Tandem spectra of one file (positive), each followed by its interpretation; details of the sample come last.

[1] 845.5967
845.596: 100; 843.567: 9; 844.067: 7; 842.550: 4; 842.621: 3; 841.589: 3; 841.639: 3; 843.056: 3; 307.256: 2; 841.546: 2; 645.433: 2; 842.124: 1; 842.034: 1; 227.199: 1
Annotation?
Best ion formula, uncertain: C44H86NaO13+. A better scan would help confirm this. tR 523 s.

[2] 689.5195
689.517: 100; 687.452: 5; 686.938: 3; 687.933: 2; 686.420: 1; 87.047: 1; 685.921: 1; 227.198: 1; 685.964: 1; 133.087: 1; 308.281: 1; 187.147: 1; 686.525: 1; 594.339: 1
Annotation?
Best ion formula, uncertain: C36H74NaO10+. This ion alone may not settle the call. tR 497 s.

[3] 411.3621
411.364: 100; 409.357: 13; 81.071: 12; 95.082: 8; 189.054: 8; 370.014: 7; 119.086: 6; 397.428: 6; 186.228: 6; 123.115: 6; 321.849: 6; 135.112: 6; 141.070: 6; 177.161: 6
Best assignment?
Best ion formula, uncertain: C29H47O+. A better scan would help confirm this. tR 529 s.

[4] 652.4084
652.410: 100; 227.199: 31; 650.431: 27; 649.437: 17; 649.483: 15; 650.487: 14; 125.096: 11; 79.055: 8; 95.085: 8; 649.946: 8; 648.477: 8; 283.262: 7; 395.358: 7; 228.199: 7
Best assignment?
By mass alone: 125.096 C8H13O+, 95.085 C7H11+. tR 499 s.

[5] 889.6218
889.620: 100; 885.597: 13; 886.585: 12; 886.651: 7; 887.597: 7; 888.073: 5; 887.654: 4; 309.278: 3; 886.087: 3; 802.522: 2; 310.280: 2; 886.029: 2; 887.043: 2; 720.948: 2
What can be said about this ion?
Best ion formula, uncertain: C46H90NaO14+. A better scan would help confirm this. tR 518 s.

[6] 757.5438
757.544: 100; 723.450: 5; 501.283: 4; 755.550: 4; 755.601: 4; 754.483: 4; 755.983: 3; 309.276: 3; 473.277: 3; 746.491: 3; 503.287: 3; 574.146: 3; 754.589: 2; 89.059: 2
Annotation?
Best ion formula, uncertain: C40H78NaO11+. This ion alone may not settle the call. tR 528 s.

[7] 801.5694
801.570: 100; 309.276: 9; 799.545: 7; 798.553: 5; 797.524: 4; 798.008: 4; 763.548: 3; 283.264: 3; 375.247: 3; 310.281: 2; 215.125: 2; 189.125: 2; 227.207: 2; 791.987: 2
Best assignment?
Best ion formula, uncertain: C42H82NaO12+. A better scan would help confirm this. tR 523 s.

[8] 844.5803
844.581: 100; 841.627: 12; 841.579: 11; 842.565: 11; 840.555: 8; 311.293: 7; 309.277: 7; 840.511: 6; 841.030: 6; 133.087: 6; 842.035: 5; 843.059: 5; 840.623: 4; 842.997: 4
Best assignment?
Best ion formula, uncertain: C47H84NNaO8P+. This ion alone may not settle the call. tR 516 s.

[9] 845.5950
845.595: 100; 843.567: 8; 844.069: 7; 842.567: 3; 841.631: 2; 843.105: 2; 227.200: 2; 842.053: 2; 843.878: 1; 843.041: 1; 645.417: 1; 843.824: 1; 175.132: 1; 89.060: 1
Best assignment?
Best ion formula, uncertain: C44H86NaO13+. A better scan would help confirm this. tR 522 s.

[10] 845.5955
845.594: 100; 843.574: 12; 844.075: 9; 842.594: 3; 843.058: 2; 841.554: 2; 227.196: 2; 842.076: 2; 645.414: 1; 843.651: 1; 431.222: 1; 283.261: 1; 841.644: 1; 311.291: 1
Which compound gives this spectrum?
Best ion formula, uncertain: C44H86NaO13+. A better scan would help confirm this. tR 521 s.

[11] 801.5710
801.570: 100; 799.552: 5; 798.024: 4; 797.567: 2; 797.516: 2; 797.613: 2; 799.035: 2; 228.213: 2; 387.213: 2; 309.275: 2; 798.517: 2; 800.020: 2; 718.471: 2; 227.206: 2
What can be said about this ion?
Best ion formula, uncertain: C42H82NaO12+. A better scan would help confirm this. tR 523 s.

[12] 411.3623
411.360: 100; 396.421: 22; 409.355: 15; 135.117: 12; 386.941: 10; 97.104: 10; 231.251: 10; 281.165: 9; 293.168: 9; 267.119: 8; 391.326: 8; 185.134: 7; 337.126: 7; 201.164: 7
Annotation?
Best ion formula, uncertain: C29H47O+. A better scan would help confirm this. tR 530 s.

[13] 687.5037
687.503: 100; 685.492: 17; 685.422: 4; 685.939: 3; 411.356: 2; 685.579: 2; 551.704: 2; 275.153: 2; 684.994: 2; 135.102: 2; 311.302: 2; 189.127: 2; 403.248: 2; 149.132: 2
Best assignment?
By mass alone: 149.132 C11H17+, 135.102 C6H15O3+. tR 508 s.

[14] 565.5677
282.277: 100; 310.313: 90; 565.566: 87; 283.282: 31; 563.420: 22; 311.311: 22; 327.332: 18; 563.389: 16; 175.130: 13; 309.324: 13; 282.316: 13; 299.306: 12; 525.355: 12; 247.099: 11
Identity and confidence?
Best ion formula, uncertain: C36H73N2O2+. tR 521 s.

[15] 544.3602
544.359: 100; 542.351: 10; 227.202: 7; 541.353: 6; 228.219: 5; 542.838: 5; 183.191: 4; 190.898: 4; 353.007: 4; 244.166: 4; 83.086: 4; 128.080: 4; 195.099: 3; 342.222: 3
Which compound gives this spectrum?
By mass alone: 83.086 C6H11+. tR 510 s.

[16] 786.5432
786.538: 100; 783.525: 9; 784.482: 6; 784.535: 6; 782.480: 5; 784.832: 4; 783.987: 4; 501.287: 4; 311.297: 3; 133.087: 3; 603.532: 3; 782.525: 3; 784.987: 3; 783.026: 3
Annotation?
Best ion formula, uncertain: C46H77NO7P+. A better scan would help confirm this. tR 497 s.

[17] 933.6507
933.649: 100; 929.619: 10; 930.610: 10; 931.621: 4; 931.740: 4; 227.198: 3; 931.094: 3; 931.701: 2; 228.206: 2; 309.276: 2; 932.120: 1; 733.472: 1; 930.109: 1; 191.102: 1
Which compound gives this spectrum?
Best ion formula, uncertain: C48H94NaO15+. This ion alone may not settle the call. tR 516 s.

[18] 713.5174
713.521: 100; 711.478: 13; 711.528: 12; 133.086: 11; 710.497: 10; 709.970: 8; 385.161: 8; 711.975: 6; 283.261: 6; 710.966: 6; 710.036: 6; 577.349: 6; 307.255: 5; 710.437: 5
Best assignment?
By mass alone: 133.086 C6H13O3+. tR 530 s.

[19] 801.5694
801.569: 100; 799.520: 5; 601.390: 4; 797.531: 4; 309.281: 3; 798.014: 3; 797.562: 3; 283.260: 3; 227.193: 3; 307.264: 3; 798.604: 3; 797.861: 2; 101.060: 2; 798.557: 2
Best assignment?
Best ion formula, uncertain: C42H82NaO12+. A better scan would help confirm this. tR 525 s.

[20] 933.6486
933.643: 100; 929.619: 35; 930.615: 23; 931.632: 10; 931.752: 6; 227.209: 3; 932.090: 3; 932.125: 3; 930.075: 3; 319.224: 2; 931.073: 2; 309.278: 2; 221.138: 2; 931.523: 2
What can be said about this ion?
Best ion formula, uncertain: C48H94NaO15+. This ion alone may not settle the call. tR 515 s.

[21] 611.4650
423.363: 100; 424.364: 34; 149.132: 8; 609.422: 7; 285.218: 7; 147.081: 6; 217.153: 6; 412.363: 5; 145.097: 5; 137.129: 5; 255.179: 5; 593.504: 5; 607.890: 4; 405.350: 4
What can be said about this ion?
C39H63O5+; most likely C39H62O5 as [M+H]+. No structure assigned. A better scan would help confirm this. tR 514 s.
Peak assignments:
  147.081: C10H11O+
  149.132: C11H17+
  405.350: C30H45+
  423.363: C30H47O+

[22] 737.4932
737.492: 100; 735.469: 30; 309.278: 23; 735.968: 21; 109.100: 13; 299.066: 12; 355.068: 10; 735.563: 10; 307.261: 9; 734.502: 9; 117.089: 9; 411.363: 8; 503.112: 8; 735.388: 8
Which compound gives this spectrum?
Unknown. tR 531 s.

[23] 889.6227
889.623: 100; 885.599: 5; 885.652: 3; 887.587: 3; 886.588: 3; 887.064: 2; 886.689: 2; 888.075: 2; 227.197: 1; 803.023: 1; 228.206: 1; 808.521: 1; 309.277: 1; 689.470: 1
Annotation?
Best ion formula, uncertain: C46H90NaO14+. A better scan would help confirm this. tR 518 s.

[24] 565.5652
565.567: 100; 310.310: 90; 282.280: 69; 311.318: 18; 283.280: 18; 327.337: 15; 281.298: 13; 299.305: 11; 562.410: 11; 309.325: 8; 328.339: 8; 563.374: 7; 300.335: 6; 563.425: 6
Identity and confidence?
[M+H]+ of C36H72N2O2; probably N-[2-(hexadecanoylamino)ethyl]octadecanamide, CCCCCCCCCCCCCCCCCC(=O)NCCNC(=O)CCCCCCCCCCCCCCC or a near isomer. tR 525 s.
Peak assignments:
  282.280: C18H36NO+
  299.305: C18H39N2O+
  309.325: C20H41N2+
  310.310: C20H40NO+
  327.337: C20H43N2O+
  565.567: C36H73N2O2+ (precursor)
Possible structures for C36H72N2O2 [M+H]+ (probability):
  N-[2-(hexadecanoylamino)ethyl]octadecanamide, CCCCCCCCCCCCCCCCCC(=O)NCCNC(=O)CCCCCCCCCCCCCCC 0.74
  not listed 0.26

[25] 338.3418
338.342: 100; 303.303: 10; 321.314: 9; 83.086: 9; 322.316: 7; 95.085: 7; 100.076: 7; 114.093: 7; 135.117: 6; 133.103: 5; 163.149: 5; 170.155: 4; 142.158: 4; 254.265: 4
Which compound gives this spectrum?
Ion formula C22H44NO+; adduct and structure open. tR 494 s.

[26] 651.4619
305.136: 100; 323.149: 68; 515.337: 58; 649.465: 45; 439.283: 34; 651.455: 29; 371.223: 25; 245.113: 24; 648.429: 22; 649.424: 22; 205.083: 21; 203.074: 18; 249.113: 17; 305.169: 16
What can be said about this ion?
Unknown. tR 510 s.

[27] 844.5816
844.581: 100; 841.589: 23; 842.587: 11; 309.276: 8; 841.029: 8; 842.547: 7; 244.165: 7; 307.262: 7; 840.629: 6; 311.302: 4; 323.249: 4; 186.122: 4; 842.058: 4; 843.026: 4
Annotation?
Best ion formula, uncertain: C47H84NNaO8P+. This ion alone may not settle the call. tR 517 s.

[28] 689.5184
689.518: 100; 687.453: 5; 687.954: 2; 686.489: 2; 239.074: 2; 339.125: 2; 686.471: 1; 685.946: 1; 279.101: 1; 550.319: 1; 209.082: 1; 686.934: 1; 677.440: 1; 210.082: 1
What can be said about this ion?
Best ion formula, uncertain: C36H74NaO10+. This ion alone may not settle the call. tR 494 s.

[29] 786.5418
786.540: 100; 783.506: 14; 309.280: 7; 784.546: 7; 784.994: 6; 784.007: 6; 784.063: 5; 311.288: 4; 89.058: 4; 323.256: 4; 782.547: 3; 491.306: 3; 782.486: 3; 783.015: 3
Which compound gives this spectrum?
Best ion formula, uncertain: C46H77NO7P+. A better scan would help confirm this. tR 498 s.
